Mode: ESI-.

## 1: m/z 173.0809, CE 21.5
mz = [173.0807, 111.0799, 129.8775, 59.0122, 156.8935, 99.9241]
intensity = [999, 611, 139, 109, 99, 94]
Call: Likely inorganic or metal-containing ion. This scan alone may not settle the call. Confidence 0.78. Retention 22.2 min.

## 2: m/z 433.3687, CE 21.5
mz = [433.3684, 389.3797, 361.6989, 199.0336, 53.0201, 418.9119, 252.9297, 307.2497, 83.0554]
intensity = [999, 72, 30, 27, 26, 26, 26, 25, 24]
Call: Ion formula probably C28H49O3-. Retention 22.1 min.

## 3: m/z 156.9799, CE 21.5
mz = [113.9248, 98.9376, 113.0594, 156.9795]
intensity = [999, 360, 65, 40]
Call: Likely inorganic or metal-containing ion. Confidence 0.80. Retention 22.1 min.

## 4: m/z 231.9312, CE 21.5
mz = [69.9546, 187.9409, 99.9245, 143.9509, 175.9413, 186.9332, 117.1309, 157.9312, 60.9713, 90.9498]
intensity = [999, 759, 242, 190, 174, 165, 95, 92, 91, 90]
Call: Likely inorganic or metal-containing ion. Confidence 0.80. Retention 22.2 min.

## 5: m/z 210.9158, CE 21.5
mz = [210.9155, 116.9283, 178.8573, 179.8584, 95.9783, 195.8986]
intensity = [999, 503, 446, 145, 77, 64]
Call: Likely inorganic or metal-containing ion. Confidence 0.65. Retention 22.1 min.

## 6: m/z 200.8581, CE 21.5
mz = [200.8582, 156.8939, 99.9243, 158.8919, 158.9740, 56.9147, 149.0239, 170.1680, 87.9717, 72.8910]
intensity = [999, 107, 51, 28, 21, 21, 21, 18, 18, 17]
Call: Likely inorganic or metal-containing ion. Confidence 0.80. The spectrum may be mixed. Retention 22.1 min.

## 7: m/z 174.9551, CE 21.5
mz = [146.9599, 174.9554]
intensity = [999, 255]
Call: Likely inorganic or metal-containing ion. This scan alone may not settle the call. Confidence 0.78. Retention 22.1 min.

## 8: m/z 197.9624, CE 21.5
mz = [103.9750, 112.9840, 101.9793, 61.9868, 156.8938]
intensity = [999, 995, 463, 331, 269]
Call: Likely inorganic or metal-containing ion. Confidence 0.80. Retention 22.1 min.

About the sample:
Sample origin: Solanum lycopersicum
Instrument: Thermo Q Exactive Plus Orbitrap
Study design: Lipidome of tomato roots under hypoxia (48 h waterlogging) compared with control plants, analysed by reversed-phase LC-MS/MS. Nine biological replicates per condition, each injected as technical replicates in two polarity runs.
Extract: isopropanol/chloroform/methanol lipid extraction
Method: C30 reversed phase, negative mode
Material: roots
Strain: Moneymaker
Treatment: control (no waterlogging)
Project: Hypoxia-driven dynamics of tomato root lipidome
